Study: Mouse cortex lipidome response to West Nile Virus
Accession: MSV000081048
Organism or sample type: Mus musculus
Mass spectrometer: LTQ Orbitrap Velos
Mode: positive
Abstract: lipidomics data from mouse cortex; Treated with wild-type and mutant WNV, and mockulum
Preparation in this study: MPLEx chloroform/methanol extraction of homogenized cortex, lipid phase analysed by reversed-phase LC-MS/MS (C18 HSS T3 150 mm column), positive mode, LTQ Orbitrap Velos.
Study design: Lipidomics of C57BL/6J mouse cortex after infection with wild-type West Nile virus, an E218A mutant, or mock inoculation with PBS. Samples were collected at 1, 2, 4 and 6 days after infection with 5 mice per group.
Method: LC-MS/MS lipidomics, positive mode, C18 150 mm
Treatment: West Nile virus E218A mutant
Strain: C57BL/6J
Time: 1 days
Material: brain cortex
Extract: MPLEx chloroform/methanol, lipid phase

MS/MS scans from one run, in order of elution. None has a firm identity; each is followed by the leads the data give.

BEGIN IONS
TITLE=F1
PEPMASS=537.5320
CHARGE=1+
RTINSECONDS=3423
282.2787 100 C18H36NO+
299.3050 48 C18H39N2O+
281.2948 28 C18H37N2+
537.5344 2 precursor
310.3100 2
254.2473 2
END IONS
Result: [M+H]+ of C34H68N2O2; probably N-[2-(hexadecanoylamino)ethyl]hexadecanamide, CCCCCCCCCCCCCCCC(=O)NCCNC(=O)CCCCCCCCCCCCCCC or a near isomer. Class: Fatty Acyls.
Chance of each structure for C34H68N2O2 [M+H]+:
0.73 N-[2-(hexadecanoylamino)ethyl]hexadecanamide, CCCCCCCCCCCCCCCC(=O)NCCNC(=O)CCCCCCCCCCCCCCC
0.04 2-hexyl-N-[2-(2-hexyldecanoylamino)ethyl]decanamide, CCCCCCCCC(CCCCCC)C(=O)NCCNC(=O)C(CCCCCC)CCCCCCCC
0.23 none of these

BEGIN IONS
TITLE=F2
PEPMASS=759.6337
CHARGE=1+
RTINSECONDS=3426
295.2302 100
294.2658 93
296.3138 19
297.3329 9
449.4839 6 C30H61N2+
716.6438 5
731.6111 2
448.3829 2
END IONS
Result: Likely the lipid SM 38:1;O2 (C43H87N2O6P, [M+H]+).

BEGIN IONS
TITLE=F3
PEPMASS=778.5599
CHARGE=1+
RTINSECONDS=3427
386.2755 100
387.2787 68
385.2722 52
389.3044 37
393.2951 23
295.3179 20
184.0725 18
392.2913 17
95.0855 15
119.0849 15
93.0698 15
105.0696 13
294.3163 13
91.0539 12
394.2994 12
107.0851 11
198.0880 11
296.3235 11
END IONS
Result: By mass alone: 119.0849 C9H11+, 107.0851 C8H11+, 105.0696 C8H9+, 95.0855 C7H11+, 93.0698 C7H9+, 91.0539 C7H7+.

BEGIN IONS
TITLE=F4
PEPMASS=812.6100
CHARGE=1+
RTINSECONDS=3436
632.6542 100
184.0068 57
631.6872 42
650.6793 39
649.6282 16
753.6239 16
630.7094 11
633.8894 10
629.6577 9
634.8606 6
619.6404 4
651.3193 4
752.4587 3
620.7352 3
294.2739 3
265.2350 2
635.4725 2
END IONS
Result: Ion formula probably C46H87NO8P+. A better scan would help confirm this. Much of the strong signal is not assigned to this ion.

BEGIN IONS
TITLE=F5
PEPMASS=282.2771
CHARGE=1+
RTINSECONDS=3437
282.2784 100 precursor
97.1010 41 C7H13+
247.2412 39 C18H31+
135.1164 31 C10H15+
265.2518 28 C18H33O+
114.0911 27 C6H12NO+
95.0853 25 C7H11+
149.1320 22 C11H17+
111.1166 21 C8H15+
121.1008 21 C9H13+
109.1009 19 C8H13+
128.1066 18 C7H14NO+
100.0755 18 C5H10NO+
163.1476 15
111.0802 14 C7H11O+
125.0957 11 C8H13O+
107.0853 11 C8H11+
139.1113 11 C9H15O+
END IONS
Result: Tentatively the lipid FA 18:1 amide (C18H35NO, [M+H]+).

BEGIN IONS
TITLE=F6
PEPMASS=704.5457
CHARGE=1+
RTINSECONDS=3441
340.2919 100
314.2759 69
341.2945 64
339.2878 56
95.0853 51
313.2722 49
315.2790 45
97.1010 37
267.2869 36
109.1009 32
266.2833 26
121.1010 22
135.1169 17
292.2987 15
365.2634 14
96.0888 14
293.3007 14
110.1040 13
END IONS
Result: By mass alone: 135.1169 C10H15+, 121.1010 C9H13+, 109.1009 C8H13+, 97.1010 C7H13+, 95.0853 C7H11+.

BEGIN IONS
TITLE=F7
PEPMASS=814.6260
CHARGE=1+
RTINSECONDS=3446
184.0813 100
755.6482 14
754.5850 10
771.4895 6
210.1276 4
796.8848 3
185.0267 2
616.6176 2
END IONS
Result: Ion formula probably C46H89NO8P+. A better scan would help confirm this.

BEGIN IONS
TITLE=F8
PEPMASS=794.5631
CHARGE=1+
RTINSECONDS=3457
264.2679 100 C18H34N+
252.2678 11 C17H34N+
282.2783 10 C18H36NO+
653.5480 7 C43H73O4+
184.0728 3
616.6365 3
632.6312 3
368.3880 2
614.6215 2
END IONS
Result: Likely the lipid PE 40:5 (C45H80NO8P, [M+H]+).

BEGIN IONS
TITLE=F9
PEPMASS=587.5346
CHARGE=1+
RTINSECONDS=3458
95.0853 100 C7H11+
121.1007 74 C9H13+
109.1008 69 C8H13+
135.1163 44 C10H15+
93.0696 41 C7H9+
133.1006 39 C10H13+
107.0852 32 C8H11+
97.1009 30 C7H13+
97.0646 27 C6H9O+
119.0852 26 C9H11+
587.5391 25 precursor
91.0539 25 C7H7+
123.1163 23 C9H15+
105.0696 21 C8H9+
149.1319 21 C11H17+
305.2820 20 C21H37O+
147.1164 17 C11H15+
161.1321 15 C12H17+
END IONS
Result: Ion formula probably C39H71O3+.

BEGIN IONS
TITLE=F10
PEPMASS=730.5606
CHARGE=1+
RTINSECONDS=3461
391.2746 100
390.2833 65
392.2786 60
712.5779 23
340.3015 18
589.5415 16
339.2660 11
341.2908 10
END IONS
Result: Ion formula probably C41H79NO7P+. What was isolated is the M+2 isotope of that ion.

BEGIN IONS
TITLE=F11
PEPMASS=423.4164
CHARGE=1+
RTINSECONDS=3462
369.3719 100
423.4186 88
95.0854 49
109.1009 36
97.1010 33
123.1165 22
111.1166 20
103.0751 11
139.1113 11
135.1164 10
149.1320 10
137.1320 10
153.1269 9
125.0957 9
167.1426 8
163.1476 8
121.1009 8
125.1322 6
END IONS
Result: Formula candidates: C28H55O2+ 0.65. If C28H55O2+: fragments: 369.3719 C24H49O2+, 167.1426 C11H19O+, 163.1476 C12H19+, 153.1269 C10H17O+, 149.1320 C11H17+, 139.1113 C9H15O+, 137.1320 C10H17+, 135.1164 C10H15+, 125.1322 C9H17+, 125.0957 C8H13O+, 123.1165 C9H15+, 121.1009 C9H13+, 111.1166 C8H15+, 109.1009 C8H13+, 103.0751 C5H11O2+, 97.1010 C7H13+, 95.0854 C7H11+.

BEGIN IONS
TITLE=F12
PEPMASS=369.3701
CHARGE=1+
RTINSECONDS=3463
369.3718 100 precursor
103.0751 60 C5H11O2+
97.1009 38 C7H13+
95.0853 31 C7H11+
117.0907 27 C6H13O2+
135.1163 27 C10H15+
121.1008 27 C9H13+
149.1319 26 C11H17+
125.0956 23 C8H13O+
139.1111 23 C9H15O+
153.1268 19 C10H17O+
109.1009 19 C8H13+
201.1840 16 C12H25O2+
187.1686 16 C11H23O2+
215.2000 15 C13H27O2+
243.2315 15 C15H31O2+
257.2463 15 C16H33O2+
163.1476 14 C12H19+
END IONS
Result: Ion formula probably C24H49O2+.

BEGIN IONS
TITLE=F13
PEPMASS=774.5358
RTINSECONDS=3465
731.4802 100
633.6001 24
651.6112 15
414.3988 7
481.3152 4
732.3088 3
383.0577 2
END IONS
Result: Ion formula probably C43H78NNaO7P+. A better scan would help confirm this.

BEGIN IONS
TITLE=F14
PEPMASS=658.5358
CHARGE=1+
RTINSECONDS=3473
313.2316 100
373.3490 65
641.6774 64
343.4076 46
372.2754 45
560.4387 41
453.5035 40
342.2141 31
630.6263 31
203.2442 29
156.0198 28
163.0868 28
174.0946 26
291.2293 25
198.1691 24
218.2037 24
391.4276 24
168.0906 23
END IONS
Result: Composition C41H72NO5+; not identified further. A better scan would help confirm this.

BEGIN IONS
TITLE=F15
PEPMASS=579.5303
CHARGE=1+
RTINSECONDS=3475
95.0853 100 C7H11+
109.1009 56 C8H13+
97.1010 31 C7H13+
123.1165 24 C9H15+
137.1320 10 C10H17+
111.1166 10 C8H15+
579.5334 7 precursor
239.2359 4
151.1479 3
93.0698 2
END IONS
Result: Ion formula probably C37H71O4+.
